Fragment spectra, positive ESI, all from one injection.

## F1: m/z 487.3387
109.099 7
121.098 5
123.080 5 C8H11O+
125.094 10
133.102 7
159.115 9 C12H15+
161.101 6
181.124 6
207.171 6
219.175 12 C15H23O+
345.240 6 C22H33O3+ (loss of C8H14O2)
411.285 8 C27H39O3+ (loss of C3H8O2)
429.306 6
435.319 6
451.324 17 C30H43O3+ (loss of 2 H2O)
453.290 6
453.336 12
469.329 40 C30H45O4+ (loss of H2O)
470.329 13
471.310 9 C29H43O5+ (loss of CH4)
471.344 6
487.340 100 precursor
Which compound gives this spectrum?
Ion formula probably C30H47O5+. Eluted at 4.7 min.

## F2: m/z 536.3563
109.102 19 C8H13+
119.086 15 C9H11+
121.102 13
135.080 15 C9H11O+
139.078 15
139.111 15 C9H15O+
145.101 13 C11H13+
147.118 19 C11H15+
149.099 14
159.116 14 C12H15+
163.114 18
177.128 14 C12H17O+
205.159 18 C14H21O+
219.136 13 C14H19O2+
219.174 100 C15H23O+
220.177 20
237.108 17
467.317 25
483.306 13 C30H43O5+ (loss of 2 H2O + NH3)
485.329 53
501.327 22
536.359 48 precursor
Best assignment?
Ion formula probably C30H50NO7+. Eluted at 4.7 min.

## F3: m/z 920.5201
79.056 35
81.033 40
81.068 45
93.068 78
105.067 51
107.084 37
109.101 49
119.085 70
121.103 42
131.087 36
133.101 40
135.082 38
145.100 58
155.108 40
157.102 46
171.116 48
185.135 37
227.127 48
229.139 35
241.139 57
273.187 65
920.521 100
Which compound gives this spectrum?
Small ions: 155.108 C9H15O2+, 79.056 C6H7+. Eluted at 4.8 min.

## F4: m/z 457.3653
107.086 6 C8H11+
109.100 6 C8H13+
121.100 9
135.115 7
147.115 6 C11H15+
149.133 6
165.127 18 C11H17O+
175.146 5 C13H19+
187.150 5
201.162 7 C15H21+
203.178 7 C15H23+
231.171 6
249.185 21 C16H25O2+
305.245 8 C20H33O2+ (loss of C10H16O)
403.334 9 C30H43+ (loss of 3 H2O)
421.303 7
421.343 35 C30H45O+ (loss of 2 H2O)
422.350 6
423.321 8 C29H43O2+ (loss of CH6O)
439.355 35 C30H47O2+ (loss of H2O)
440.352 9
457.365 100 precursor
Annotation?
Ion C30H49O3+, likely [M+H]+ of C30H48O3; structure open. Eluted at 4.8 min.

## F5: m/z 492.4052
165.126 5 C11H17O+
249.183 4 C16H25O2+
305.247 3
403.335 3
421.346 11 C30H45O+ (loss of H9NO3)
439.356 8 C30H47O2+ (loss of 2 H2O + NH3)
457.367 100 C30H49O3+ (loss of H2O + NH3)
458.370 19
492.403 5 precursor
Best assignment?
Ion C30H54NO4+, likely [M+NH4]+ of C30H50O4; structure open. Eluted at 4.9 min.
Ranked candidates for C30H50O4 [M+NH4]+: eichlerianic acid, C=C(C)C1CCC2(C)C(CCC3C(C4(C)CCC(C(C)(C)O)O4)CCC32C)C1(C)CCC(=O)O: 5%; Bryodulcosigenin, CC(CCC(O)C(C)(C)O)C1CCC2(C)C3CC=C4C(CCC(O)C4(C)C)C3(C)C(=O)CC12C: 4%; Soyasapogenol A, CC1(C)CC2C3=CCC4C5(C)CCC(O)C(C)(CO)C5CCC4(C)C3(C)CCC2(C)C(O)C1O: 4%; other: 87%

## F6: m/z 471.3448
109.067 10
109.101 8 C8H13+
163.111 7 C11H15O+
175.109 13 C12H15O+
181.122 14 C11H17O2+
187.144 6
189.168 7
201.164 7 C15H21+
205.156 6 C14H21O+
207.172 9 C14H23O+
247.166 6 C16H23O2+
399.287 15 C26H39O3+ (loss of C4H8O)
411.291 6 C27H39O3+ (loss of C3H8O)
435.281 9
435.320 16 C30H43O2+ (loss of 2 H2O)
436.321 5
437.339 11
453.333 44 C30H45O3+ (loss of H2O)
454.295 8
454.333 9
455.338 16
471.346 100 precursor
Identity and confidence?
Ion formula probably C30H47O4+. Eluted at 5.0 min.

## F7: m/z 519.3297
95.088 19
109.101 49 C8H13+
119.084 19 C9H11+
121.102 19
133.097 23
161.130 19
165.089 32
171.118 21 C13H15+
201.165 19 C15H21+
209.117 51 C12H17O3+
219.135 18
221.115 35 C13H17O3+
449.312 55
467.310 68
468.326 18
469.334 100
483.309 45 C30H43O5+ (loss of 2 H2O)
485.327 56
501.325 58 C30H45O6+ (loss of H2O)
502.324 20
503.326 33
519.336 60 precursor
Which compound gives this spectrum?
Ion formula probably C30H47O7+. A better scan would help confirm this. Eluted at 5.0 min.
Ranked candidates for C30H46O7 [M+H]+: Cucurbitacin F, CC(C)(O)C=CC(=O)C(C)(O)C1C(O)CC2(C)C3CC=C4C(CC(O)C(O)C4(C)C)C3(C)C(=O)CC12C: 17%; CC(C)(C=CCC(C(=O)O)C1C(O)CC2(C)C3=CC(=O)C4C(C)(C)C(O)CCC4(C)C3CCC12C)OO: 5%; other: 78%

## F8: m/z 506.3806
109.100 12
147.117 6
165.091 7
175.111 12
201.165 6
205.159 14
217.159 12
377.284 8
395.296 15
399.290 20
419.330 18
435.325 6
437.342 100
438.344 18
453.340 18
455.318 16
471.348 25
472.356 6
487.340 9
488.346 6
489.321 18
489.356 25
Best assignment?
Ion formula probably C30H52NO5+. A better scan would help confirm this. Eluted at 5.1 min.

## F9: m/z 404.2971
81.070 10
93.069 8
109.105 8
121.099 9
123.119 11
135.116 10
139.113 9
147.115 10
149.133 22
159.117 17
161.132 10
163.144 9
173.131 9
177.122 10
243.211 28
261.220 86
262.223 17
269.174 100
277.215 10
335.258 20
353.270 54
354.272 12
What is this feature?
Ion C21H42NO6+, likely [M+NH4]+ of C21H38O6; structure open. Eluted at 5.1 min.

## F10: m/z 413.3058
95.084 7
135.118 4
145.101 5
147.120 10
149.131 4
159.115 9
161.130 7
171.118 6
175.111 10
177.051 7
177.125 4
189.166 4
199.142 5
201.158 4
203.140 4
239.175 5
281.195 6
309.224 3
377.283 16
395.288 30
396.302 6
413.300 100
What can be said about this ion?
Ion formula probably C27H41O3+. Eluted at 5.1 min.

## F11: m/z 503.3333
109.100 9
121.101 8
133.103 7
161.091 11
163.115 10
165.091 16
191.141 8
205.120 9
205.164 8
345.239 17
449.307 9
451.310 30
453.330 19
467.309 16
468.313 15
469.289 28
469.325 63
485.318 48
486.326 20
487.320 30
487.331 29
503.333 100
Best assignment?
Ion formula probably C28H48NaO6+. Eluted at 5.1 min.

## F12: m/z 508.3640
93.068 16 C7H9+
109.100 38 C8H13+
121.102 19
123.115 16 C9H15+
125.095 16 C8H13O+
133.099 24
147.118 22 C11H15+
161.132 18
173.132 16 C13H17+
199.146 18 C15H19+
421.321 25
437.346 23
438.344 55
439.322 98
440.320 24
455.352 60
456.355 22
457.330 100
473.353 94
474.360 28
491.365 79
508.361 50 precursor
Annotation?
Ion formula probably C29H50NO6+. Eluted at 5.2 min.

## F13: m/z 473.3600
107.086 5 C8H11+
109.100 9 C8H13+
121.100 23
123.114 11
135.116 5 C10H15+
147.116 10 C11H15+
149.130 7
161.131 5
163.149 6 C12H19+
173.133 6 C13H17+
175.147 9 C13H19+
187.148 5 C14H19+
189.164 4 C14H21+
271.238 6
301.252 6 C21H33O+ (loss of C9H16O3)
335.256 5 C21H35O3+ (loss of C9H14O)
437.341 8 C30H45O2+ (loss of 2 H2O)
439.330 8
455.351 53 C30H47O3+ (loss of H2O)
456.353 11
457.331 5 C29H45O4+ (loss of CH4)
473.364 100 precursor
Which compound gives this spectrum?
Ion C30H49O4+, likely [M+H]+ of C30H48O4; structure open. Eluted at 5.3 min.

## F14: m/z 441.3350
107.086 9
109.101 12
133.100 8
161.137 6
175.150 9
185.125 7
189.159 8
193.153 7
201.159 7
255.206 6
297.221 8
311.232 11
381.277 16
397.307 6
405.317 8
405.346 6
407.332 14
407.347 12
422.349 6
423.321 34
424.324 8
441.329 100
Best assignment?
Precursor loses H2O to 423.321, H2S to 407.347, 2 H2O to 405.317. Eluted at 5.3 min.

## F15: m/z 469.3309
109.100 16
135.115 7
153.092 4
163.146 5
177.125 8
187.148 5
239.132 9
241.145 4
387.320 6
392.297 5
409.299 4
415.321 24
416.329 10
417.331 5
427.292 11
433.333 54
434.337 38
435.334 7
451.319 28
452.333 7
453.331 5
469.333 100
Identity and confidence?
Ion formula probably C30H45O4+. Eluted at 5.3 min.

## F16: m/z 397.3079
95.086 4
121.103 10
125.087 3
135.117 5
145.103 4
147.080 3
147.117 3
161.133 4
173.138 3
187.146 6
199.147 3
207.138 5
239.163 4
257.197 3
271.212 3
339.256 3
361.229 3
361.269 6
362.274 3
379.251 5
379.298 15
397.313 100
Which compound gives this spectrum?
Ion formula probably C27H41O2+. Eluted at 5.3 min.

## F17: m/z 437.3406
109.102 9 C8H13+
119.091 3
121.099 3
125.097 2 C8H13O+
133.101 3
159.118 4 C12H15+
161.134 3
189.161 5
193.159 3 C13H21O+
199.146 3 C15H19+
213.171 3
217.157 3 C15H21O+
217.195 4 C16H25+
219.174 5 C15H23O+
271.201 3
285.225 2
403.218 2
419.277 3
419.331 21 C30H43O+ (loss of H2O)
420.328 9
421.347 2
437.342 100 precursor
Identity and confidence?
Ion formula probably C30H45O2+. Eluted at 5.4 min.

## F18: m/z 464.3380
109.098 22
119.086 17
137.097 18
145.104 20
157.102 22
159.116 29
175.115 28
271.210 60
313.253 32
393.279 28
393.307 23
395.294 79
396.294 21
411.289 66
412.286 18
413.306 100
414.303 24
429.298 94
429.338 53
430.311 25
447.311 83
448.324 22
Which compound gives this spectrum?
Ion formula probably C27H46NO5+. Eluted at 5.4 min.

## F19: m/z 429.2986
95.085 11 C7H11+
105.070 9 C8H9+
107.082 10
119.085 9 C9H11+
133.103 9
135.078 7
149.127 9
157.102 9 C12H13+
189.163 8 C14H21+
205.159 6 C14H21O+
261.220 8 C18H29O+ (loss of C9H12O3)
269.187 15 C19H25O+ (loss of C8H16O3)
277.216 20 C18H29O2+ (loss of C9H12O2)
319.209 7
378.271 9
379.269 15
393.277 21 C27H37O2+ (loss of 2 H2O)
394.288 7
411.287 42 C27H39O3+ (loss of H2O)
412.289 10
413.291 8
429.300 100 precursor
Identity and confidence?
Ion formula probably C27H41O4+. Eluted at 5.4 min.

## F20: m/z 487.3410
109.099 22
137.096 8 C9H13O+
149.131 8
159.116 12 C12H15+
163.113 8 C11H15O+
173.129 8
305.241 8
358.221 9
433.317 8
435.332 8
441.334 9 C29H45O3+ (loss of CH2O2)
451.317 14 C30H43O3+ (loss of 2 H2O)
452.327 9
453.297 16 C29H41O4+ (loss of CH6O)
453.332 28
454.345 10
455.353 19
469.325 55 C30H45O4+ (loss of H2O)
470.337 11
471.311 8 C29H43O5+ (loss of CH4)
471.341 9
487.345 100 precursor
What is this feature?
Ion formula probably C30H47O5+. Eluted at 5.5 min.

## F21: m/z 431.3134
95.084 9 C7H11+
107.085 10 C8H11+
121.101 5
131.086 13 C10H11+
133.064 11 C9H9O+
133.101 6
151.112 4 C10H15O+
247.202 7
249.188 4
263.198 5 C17H27O2+ (loss of C10H16O2)
273.188 4
281.137 11
291.197 7 C18H27O3+ (loss of C9H16O)
301.211 10
353.277 4
395.290 34 C27H39O2+ (loss of 2 H2O)
396.295 11
412.317 4
413.299 100 C27H41O3+ (loss of H2O)
414.309 21
415.323 4
431.312 63 precursor
What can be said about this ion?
Composition C27H43O4+; not identified further. A better scan would help confirm this. Eluted at 5.5 min.

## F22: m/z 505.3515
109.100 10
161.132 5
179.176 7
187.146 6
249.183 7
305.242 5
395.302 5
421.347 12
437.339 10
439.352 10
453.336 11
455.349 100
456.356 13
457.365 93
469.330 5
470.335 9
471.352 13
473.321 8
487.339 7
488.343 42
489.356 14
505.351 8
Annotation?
Ion formula probably C30H49O6+. A better scan would help confirm this. Eluted at 5.5 min.

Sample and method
Organism: Euphorbia milii
Instrument: Maxis II q-TOF
Preparation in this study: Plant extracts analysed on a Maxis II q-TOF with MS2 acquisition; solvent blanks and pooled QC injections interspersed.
Dataset: Various plant parts
